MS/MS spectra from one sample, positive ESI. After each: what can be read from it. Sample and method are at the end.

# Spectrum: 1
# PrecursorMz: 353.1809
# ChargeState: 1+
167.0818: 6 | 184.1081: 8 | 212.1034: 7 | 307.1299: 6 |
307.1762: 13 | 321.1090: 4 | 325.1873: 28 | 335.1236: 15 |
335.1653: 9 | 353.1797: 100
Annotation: Precursor loses CO to 325.1873, CH2O2 to 307.1762. Low-mass fragments fit 167.0818 C8H11N2O2+. No formula scored well. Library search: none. It comes off at 2.5 min.

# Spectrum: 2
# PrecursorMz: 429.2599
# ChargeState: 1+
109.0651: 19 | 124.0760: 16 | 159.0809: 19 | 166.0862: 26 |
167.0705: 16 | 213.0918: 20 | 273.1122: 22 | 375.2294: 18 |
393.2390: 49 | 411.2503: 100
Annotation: C21H37N2O7+; most likely C21H36N2O7 as [M+H]+. No structure assigned. A better scan would help confirm this. Confidence 0.77. It comes off at 4.2 min.
Peak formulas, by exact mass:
- 109.0651: C7H9O+
- 124.0760: C7H10NO+
- 159.0809: C11H11O+
- 166.0862: C9H12NO2+
- 167.0705: C9H11O3+
- 213.0918: C14H13O2+
- 393.2390: C21H33N2O5+
- 411.2503: C21H35N2O6+

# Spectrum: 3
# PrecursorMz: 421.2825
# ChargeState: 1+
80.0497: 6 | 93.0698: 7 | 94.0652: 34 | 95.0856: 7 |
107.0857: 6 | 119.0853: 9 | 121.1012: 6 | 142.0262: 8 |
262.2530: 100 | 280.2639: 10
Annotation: C20H42N2O5P+; most likely C20H41N2O5P as [M+H]+. No structure assigned. Class: Organic phosphoric acids and derivatives. A better scan would help confirm this. Confidence 0.91. It comes off at 8.8 min.
Structure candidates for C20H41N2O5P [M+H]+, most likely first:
- CCCCCCCCCC=CCCC=CC(O)C(N)COP(=O)(O)OCCN (in silico): 14%
- other: 86%
Peak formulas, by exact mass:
- 80.0497: C5H6N+
- 93.0698: C7H9+
- 94.0652: C6H8N+
- 95.0856: C7H11+
- 107.0857: C8H11+
- 119.0853: C9H11+
- 121.1012: C9H13+
- 142.0262: C2H9NO4P+
- 262.2530: C18H32N+
- 280.2639: C18H34NO+

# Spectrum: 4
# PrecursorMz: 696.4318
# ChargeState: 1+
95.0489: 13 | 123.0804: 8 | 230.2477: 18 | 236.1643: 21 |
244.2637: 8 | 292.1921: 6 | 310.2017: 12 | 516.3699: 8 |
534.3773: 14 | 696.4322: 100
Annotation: Ion formula probably C37H62NO11+. Confidence 0.59. It comes off at 9.5 min.
Peak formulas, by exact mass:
- 95.0489: C6H7O+
- 123.0804: C8H11O+
- 230.2477: C14H32NO+
- 236.1643: C14H22NO2+
- 244.2637: C15H34NO+
- 310.2017: C17H28NO4+
- 516.3699: C31H50NO5+
- 696.4322: C37H62NO11+ (precursor)

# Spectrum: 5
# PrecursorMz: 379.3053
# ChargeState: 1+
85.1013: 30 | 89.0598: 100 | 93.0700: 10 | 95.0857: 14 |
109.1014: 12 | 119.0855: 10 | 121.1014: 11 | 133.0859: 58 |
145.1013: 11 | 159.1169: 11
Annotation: Ion formula probably C20H43O6+. This ion alone may not settle the call. Confidence 0.83. It comes off at 10.4 min.
Peak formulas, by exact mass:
- 85.1013: C6H13+
- 89.0598: C4H9O2+
- 93.0700: C7H9+
- 95.0857: C7H11+
- 109.1014: C8H13+
- 119.0855: C9H11+
- 121.1014: C9H13+
- 133.0859: C6H13O3+
- 145.1013: C11H13+
- 159.1169: C12H15+

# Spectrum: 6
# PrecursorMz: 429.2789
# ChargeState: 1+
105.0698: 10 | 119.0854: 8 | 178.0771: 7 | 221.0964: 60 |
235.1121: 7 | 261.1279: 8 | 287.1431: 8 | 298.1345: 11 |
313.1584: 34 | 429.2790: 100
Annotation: Candidate ion formulas, none certain: C30H37O2+, score 0.88. Assuming C30H37O2+: assigned ions: 313.1584 C23H21O+, 287.1431 C21H19O+, 261.1279 C19H17O+, 235.1121 C17H15O+, 221.0964 C16H13O+, 119.0854 C9H11+, 105.0698 C8H9+. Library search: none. It comes off at 11.7 min.

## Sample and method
Source given for the study: environmental samples
Instrument: Q Exactive
Study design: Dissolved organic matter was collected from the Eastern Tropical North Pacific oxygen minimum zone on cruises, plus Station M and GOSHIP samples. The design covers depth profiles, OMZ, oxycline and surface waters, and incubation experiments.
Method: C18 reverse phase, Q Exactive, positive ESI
Extract: solid phase extraction (PPL), methanol
Material: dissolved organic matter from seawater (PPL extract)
Project: Lab ETNP 2017 and 2018
